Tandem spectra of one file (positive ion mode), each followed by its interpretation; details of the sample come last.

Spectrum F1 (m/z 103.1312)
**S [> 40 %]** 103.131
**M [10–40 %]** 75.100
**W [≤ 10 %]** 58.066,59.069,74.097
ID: The ion is C6H16N+. What was isolated is the M+1 isotope of that ion. Eluted at 0.7 min. CE 30.

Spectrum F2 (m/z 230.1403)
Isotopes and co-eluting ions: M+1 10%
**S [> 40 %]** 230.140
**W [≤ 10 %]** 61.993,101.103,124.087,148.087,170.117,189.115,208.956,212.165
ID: The ion is C12H16N5+. This scan alone may not settle the call. Eluted at 0.7 min. CE 30.

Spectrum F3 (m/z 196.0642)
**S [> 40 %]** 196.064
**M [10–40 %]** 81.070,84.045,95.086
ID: [M+H]+ of C6H13NO4S, probably MES, O=S(=O)(O)CCN1CCOCC1. This scan alone may not settle the call. (p = 0.88) The spectrum may be mixed. Eluted at 0.7 min. CE 30.
Possible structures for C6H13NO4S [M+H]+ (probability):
88% MES, O=S(=O)(O)CCN1CCOCC1
12% none of these
Peak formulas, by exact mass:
81.070: C6H9+
84.045: C4H6NO+
196.064: C6H14NO4S+ precursor

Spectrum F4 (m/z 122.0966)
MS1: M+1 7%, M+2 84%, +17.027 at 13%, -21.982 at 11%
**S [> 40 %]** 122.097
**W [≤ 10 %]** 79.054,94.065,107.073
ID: Likely formula C8H11N ([M+H]+, ion C8H12N+). (p = 0.86). Eluted at 0.7 min. CE 30.
Possible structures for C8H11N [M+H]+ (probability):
34% 5-Ethyl-2-methylpyridine, CCc1ccc(C)nc1
4% 2,4,6-Trimethylpyridine, Cc1cc(C)nc(C)c1
3% 2,4-Dimethylaniline, Cc1ccc(N)c(C)c1
59% none of these
Peak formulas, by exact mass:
79.054: C6H7+ (loss of C2H5N)
94.065: C6H8N+ (loss of C2H4)
107.073: C7H9N+•
122.097: C8H12N+ precursor

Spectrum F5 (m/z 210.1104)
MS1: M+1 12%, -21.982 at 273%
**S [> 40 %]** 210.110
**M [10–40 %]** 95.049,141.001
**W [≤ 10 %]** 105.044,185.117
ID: The ion is C9H17NNaO3+. This ion alone may not settle the call. Eluted at 0.7 min. CE 30.

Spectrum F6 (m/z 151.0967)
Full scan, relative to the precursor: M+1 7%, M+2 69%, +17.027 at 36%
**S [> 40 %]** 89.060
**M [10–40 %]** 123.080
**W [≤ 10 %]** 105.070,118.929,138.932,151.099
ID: [M+H]+ of C6H14O4; best candidate, uncertain: Triethylene glycol, OCCOCCOCCO. Class: Organooxygen compounds. (p = 0.67). Eluted at 0.7 min. CE 30.
Possible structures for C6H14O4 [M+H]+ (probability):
67% Triethylene glycol, OCCOCCOCCO
33% none of these
Peak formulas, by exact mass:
89.060: C4H9O2+ (loss of C2H6O2)

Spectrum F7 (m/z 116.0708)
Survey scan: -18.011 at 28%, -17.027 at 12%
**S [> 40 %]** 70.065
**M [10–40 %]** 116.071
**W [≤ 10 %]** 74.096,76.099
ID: Likely formula C5H9NO2 ([M+H]+, ion C5H10NO2+). Class: Carboxylic acids and derivatives. (p = 0.78). Eluted at 0.7 min. CE 30.
Possible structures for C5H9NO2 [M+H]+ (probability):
36% Proline, O=C(O)C1CCCN1
64% none of these
Peak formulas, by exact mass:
70.065: C4H8N+ (loss of CH2O2)
116.071: C5H10NO2+ precursor

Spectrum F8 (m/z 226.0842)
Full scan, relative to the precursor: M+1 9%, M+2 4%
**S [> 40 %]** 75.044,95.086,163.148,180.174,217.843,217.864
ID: The ion is C9H17KNO3+. This ion alone may not settle the call. Eluted at 0.7 min. CE 30.

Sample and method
Sample origin: Arabidopsis thaliana
Mass spectrometer: Thermo Q Exactive HF hybrid Orbitrap
Run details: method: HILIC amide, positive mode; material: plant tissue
Project: Arabidopsis Nit1 knockout metabolomics
Repository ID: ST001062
